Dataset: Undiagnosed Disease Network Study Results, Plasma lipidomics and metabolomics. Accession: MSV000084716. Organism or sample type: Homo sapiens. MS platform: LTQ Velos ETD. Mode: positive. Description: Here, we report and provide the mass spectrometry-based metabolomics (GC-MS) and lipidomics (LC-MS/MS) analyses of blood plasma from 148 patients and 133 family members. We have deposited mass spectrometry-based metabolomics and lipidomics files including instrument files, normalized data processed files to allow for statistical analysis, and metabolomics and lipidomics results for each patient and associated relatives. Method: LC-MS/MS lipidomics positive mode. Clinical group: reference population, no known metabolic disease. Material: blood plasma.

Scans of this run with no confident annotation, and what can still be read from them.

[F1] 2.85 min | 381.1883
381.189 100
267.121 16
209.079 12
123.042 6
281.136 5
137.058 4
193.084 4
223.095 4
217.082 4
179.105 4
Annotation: C18H30NaO7+; most likely C18H30O7 as [M+Na]+. No structure assigned.
Assigned peaks: 123.042 C5H8NaO2+ | 137.058 C6H10NaO2+ | 179.105 C9H16NaO2+ | 193.084 C9H14NaO3+ | 209.079 C9H14NaO4+ | 223.095 C10H16NaO4+ | 267.121 C12H20NaO5+ | 281.136 C13H22NaO5+ | 381.189 C18H30NaO7+ (precursor)

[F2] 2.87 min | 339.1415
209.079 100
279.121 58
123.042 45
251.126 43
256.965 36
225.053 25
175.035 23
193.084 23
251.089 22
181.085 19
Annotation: Mass differences fit C2H4O2 to 279.121, C6H10O4 to 193.084. Candidate ion formulas, none certain: C15H24NaO7+, score 0.38. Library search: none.

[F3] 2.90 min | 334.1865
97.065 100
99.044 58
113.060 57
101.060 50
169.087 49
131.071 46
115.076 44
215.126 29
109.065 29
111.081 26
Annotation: C15H28NO7+; most likely C15H24O7 as [M+NH4]+. No structure assigned. A better scan would help confirm this.
Assigned peaks: 97.065 C6H9O+ | 99.044 C5H7O2+ | 101.060 C5H9O2+ | 109.065 C7H9O+ | 111.081 C7H11O+ | 113.060 C6H9O2+ | 115.076 C6H11O2+ | 131.071 C6H11O3+ | 169.087 C9H13O3+

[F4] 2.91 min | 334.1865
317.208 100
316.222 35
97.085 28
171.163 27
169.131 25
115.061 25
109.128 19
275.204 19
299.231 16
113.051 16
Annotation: Ion formula probably C15H28NO7+. A better scan would help confirm this. Some main peaks are unassigned, so the spectrum may be mixed.

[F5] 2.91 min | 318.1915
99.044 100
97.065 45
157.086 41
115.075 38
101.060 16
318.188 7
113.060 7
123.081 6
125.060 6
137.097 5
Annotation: C15H28NO6+; most likely C15H24O6 as [M+NH4]+. No structure assigned.
Chance of each structure for C15H24O6 [M+NH4]+: CC=COC1C(C2COC(C)(C)O2)OC2OC(C)(C)OC21 11% | other 89%
Assigned peaks: 97.065 C6H9O+ | 99.044 C5H7O2+ | 101.060 C5H9O2+ | 113.060 C6H9O2+ | 115.075 C6H11O2+ | 123.081 C8H11O+ | 125.060 C7H9O2+ | 137.097 C9H13O+ | 157.086 C8H13O3+ | 318.188 C15H28NO6+ (precursor)

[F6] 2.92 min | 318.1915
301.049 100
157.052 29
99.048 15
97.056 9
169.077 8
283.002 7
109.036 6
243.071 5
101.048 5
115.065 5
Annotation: Composition C15H28NO6+; not identified further. A better scan would help confirm this. Some main peaks are unassigned, so the spectrum may be mixed.

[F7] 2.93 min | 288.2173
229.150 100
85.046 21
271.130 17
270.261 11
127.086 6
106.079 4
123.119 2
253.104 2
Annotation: Ion formula probably C15H30NO4+. A better scan would help confirm this. Some main peaks are unassigned, so the spectrum may be mixed.

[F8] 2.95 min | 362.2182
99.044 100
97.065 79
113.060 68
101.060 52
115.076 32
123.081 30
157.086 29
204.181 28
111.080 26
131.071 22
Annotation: C17H32NO7+; most likely C17H28O7 as [M+NH4]+. No structure assigned.
Assigned peaks: 97.065 C6H9O+ | 99.044 C5H7O2+ | 101.060 C5H9O2+ | 111.080 C7H11O+ | 113.060 C6H9O2+ | 115.076 C6H11O2+ | 123.081 C8H11O+ | 131.071 C6H11O3+ | 157.086 C8H13O3+

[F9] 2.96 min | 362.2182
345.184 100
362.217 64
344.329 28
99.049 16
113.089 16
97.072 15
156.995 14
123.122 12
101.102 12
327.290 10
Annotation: Composition C17H32NO7+; not identified further. A better scan would help confirm this. Some main peaks are unassigned, so the spectrum may be mixed.

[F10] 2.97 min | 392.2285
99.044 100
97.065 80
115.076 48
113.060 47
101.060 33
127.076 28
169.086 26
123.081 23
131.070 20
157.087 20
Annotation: Ion formula probably C18H34NO8+.
Assigned peaks: 97.065 C6H9O+ | 99.044 C5H7O2+ | 101.060 C5H9O2+ | 113.060 C6H9O2+ | 115.076 C6H11O2+ | 123.081 C8H11O+ | 127.076 C7H11O2+ | 131.070 C6H11O3+ | 157.087 C8H13O3+ | 169.086 C9H13O3+

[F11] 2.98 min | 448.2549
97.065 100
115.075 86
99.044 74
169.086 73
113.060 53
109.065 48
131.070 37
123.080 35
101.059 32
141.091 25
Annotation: Ion formula probably C21H38NO9+.
Assigned peaks: 97.065 C6H9O+ | 99.044 C5H7O2+ | 101.059 C5H9O2+ | 109.065 C7H9O+ | 113.060 C6H9O2+ | 115.075 C6H11O2+ | 123.080 C8H11O+ | 131.070 C6H11O3+ | 141.091 C8H13O2+ | 169.086 C9H13O3+

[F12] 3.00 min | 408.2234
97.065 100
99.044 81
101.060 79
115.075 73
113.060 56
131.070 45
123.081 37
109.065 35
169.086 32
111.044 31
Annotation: Candidate ion formulas, none certain: C18H34NO9+, score 0.58; C19H38NO4S2+, score 0.17. If C18H34NO9+: main product ions: 169.086 C9H13O3+, 131.070 C6H11O3+, 123.081 C8H11O+, 115.075 C6H11O2+, 113.060 C6H9O2+, 111.044 C6H7O2+, 109.065 C7H9O+, 101.060 C5H9O2+, 99.044 C5H7O2+, 97.065 C6H9O+. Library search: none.

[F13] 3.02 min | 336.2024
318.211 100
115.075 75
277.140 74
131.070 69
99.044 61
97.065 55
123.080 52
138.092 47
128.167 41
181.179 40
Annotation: Ion formula probably C15H30NO7+. Another ion of the same compound would help confirm this.
Assigned peaks: 97.065 C6H9O+ | 99.044 C5H7O2+ | 115.075 C6H11O2+ | 123.080 C8H11O+ | 131.070 C6H11O3+ | 138.092 C8H12NO+

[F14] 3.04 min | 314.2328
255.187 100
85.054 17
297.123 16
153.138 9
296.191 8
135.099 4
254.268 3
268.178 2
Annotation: Ion formula probably C17H32NO4+. A better scan would help confirm this. Some main peaks are unassigned, so the spectrum may be mixed.

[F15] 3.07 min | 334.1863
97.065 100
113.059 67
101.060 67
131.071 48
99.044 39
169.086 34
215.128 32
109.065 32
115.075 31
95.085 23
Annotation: C15H28NO7+; most likely C15H24O7 as [M+NH4]+. No structure assigned. A better scan would help confirm this.
Assigned peaks: 95.085 C7H11+ | 97.065 C6H9O+ | 99.044 C5H7O2+ | 101.060 C5H9O2+ | 109.065 C7H9O+ | 113.059 C6H9O2+ | 115.075 C6H11O2+ | 131.071 C6H11O3+ | 169.086 C9H13O3+ | 215.128 C11H19O4+
